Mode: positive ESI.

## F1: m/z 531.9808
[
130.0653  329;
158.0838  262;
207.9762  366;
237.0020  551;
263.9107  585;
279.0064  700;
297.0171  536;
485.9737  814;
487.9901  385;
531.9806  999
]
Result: Precursor loses CO2 to 487.9901. By mass alone: 130.0653 C9H8N+. Commonly read as 130.0653 (indole methylene), though other structures fit.

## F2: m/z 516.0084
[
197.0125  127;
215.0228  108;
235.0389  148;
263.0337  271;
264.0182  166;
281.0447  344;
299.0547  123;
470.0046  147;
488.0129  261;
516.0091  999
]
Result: Reads as metal adduct ion. Estimated probability 0.58.

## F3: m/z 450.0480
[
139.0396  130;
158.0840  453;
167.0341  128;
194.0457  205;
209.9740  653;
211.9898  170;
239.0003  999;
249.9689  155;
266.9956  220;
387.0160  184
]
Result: Reads as metal adduct ion. Estimated probability 0.57.

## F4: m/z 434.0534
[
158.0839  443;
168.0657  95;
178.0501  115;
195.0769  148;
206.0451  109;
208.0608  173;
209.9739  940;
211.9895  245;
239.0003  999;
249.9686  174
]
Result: Reads as metal adduct ion. Estimated probability 0.55.

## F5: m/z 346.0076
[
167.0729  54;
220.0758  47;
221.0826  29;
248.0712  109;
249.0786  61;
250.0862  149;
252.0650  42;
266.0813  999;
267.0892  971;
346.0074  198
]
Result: Likely formula C16H12BrNO3 ([M+H]+, ion C16H13BrNO3+). Estimated probability 0.82.
Peaks: m/z 220.0758 C15H10NO+ (loss of CH3BrO2) | m/z 248.0712 C16H10NO2+ (loss of H3BrO) | m/z 250.0862 C16H12NO2+ (loss of HBrO) | m/z 252.0650 C15H10NO3+ (loss of CH3Br) | m/z 266.0813 C16H12NO3+ (loss of HBr) | m/z 267.0892 C16H13NO3+• | m/z 346.0074 C16H13BrNO3+ precursor

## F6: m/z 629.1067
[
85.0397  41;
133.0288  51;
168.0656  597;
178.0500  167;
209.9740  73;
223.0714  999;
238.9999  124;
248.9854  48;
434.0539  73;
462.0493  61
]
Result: Tentative composition C28H28BrN4O8+. What was isolated is the M+2 isotope of that ion. Estimated probability 0.55.

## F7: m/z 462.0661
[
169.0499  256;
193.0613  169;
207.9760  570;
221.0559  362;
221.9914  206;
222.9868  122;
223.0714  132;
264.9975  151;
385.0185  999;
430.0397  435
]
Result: Likely formula C20H20BrN3O5 ([M+H]+, ion C20H21BrN3O5+). Estimated probability 0.89.
Peaks: m/z 169.0499 C8H9O4+ | m/z 193.0613 C9H9N2O3+ | m/z 207.9760 C9H7BrN+ | m/z 221.0559 C10H9N2O4+ | m/z 221.9914 C10H9BrN+ | m/z 222.9868 C9H8BrN2+ | m/z 223.0714 C10H11N2O4+ | m/z 264.9975 C11H10BrN2O+ (loss of C9H11NO4) | m/z 385.0185 C18H14BrN2O3+ (loss of C2H7NO2) | m/z 430.0397 C19H17BrN3O4+ (loss of CH4O)

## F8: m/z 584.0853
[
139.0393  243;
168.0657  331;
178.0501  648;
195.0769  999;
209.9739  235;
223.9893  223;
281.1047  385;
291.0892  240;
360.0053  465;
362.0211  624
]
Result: Candidate ion formulas, none certain: C18H22N3O19+ (score 0.21, explains 95%); C19H26N3O14S2+ (score 0.16, explains 100%). By mass alone: 168.0657 C8H10NO3+, 139.0393 C7H7O3+.

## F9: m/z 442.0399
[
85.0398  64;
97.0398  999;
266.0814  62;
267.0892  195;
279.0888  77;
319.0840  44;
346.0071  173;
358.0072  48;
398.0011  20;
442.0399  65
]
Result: Candidate ion formulas, none certain: C20H17BrN3O4+ (score 0.63, explains 92%). Assuming C20H17BrN3O4+: assigned ions: 358.0072 C17H13BrNO3+, 346.0071 C16H13BrNO3+, 266.0814 C16H12NO3+, 97.0398 C4H5N2O+, 85.0398 C3H5N2O+.

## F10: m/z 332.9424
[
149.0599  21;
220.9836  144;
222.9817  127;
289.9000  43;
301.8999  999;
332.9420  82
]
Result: Candidate ion formulas, none certain: C14H7BrClN2O+ (score 0.43, explains 64%). Precursor loses CH5N to 301.8999.

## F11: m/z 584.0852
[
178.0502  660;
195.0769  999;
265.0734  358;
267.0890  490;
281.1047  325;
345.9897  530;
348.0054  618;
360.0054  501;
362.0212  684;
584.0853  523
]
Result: Tentative composition C27H25BrN3O7+. What was isolated is the M+2 isotope of that ion. Estimated probability 0.51.

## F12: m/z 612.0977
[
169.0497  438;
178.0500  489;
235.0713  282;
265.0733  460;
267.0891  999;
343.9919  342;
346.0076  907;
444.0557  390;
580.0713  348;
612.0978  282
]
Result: Likely formula C28H26BrN3O8 ([M+H]+, ion C28H27BrN3O8+). Estimated probability 0.81.
Peaks: m/z 169.0497 C8H9O4+ | m/z 178.0500 C9H8NO3+ | m/z 235.0713 C11H11N2O4+ | m/z 265.0733 C16H11NO3+• | m/z 267.0891 C16H13NO3+• | m/z 343.9919 C16H11BrNO3+ | m/z 346.0076 C16H13BrNO3+ | m/z 444.0557 C20H19BrN3O4+ (loss of C8H8O4) | m/z 580.0713 C27H23BrN3O7+ (loss of CH4O) | m/z 612.0978 C28H27BrN3O8+ precursor

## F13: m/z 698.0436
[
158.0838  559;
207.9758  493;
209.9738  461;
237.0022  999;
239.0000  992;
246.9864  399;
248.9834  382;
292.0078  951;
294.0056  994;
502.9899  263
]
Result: Unknown.

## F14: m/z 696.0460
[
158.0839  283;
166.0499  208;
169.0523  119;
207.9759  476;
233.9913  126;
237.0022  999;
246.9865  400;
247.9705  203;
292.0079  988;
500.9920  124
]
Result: Unknown.

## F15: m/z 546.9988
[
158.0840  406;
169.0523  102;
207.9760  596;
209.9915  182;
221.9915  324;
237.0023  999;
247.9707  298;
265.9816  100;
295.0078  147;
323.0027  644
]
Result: Likely formula C22H20Br2N4O3 ([M+H]+, ion C22H21Br2N4O3+). Class: Carboxylic acids and derivatives. Estimated probability 0.89.
Candidates for C22H20Br2N4O3 [M+H]+, with the chance of each: NC(Cc1c[nH]c2ccc(Br)cc12)C(=O)NC(Cc1c[nH]c2ccc(Br)cc12)C(=O)O 0.28 | NC(Cc1c[nH]c2cc(Br)ccc12)C(=O)NC(Cc1c[nH]c2cc(Br)ccc12)C(=O)O (in silico) 0.13 | something else 0.59
Peaks: m/z 158.0840 C10H10N2+• | m/z 169.0523 C11H7NO+• | m/z 207.9760 C9H7BrN+ | m/z 209.9915 C9H9BrN+ | m/z 221.9915 C10H9BrN+ | m/z 237.0023 C10H10BrN2+ | m/z 247.9707 C11H7BrNO+ | m/z 265.9816 C11H9BrNO2+ | m/z 295.0078 C12H12BrN2O2+ | m/z 323.0027 C13H12BrN2O3+

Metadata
MS platform: Q Exactive
Preparation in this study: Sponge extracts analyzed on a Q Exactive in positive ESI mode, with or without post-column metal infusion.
Sample metadata: method: positive mode, no metal infusion; material: sponge extract
Project: 06102022 QE pos-mode
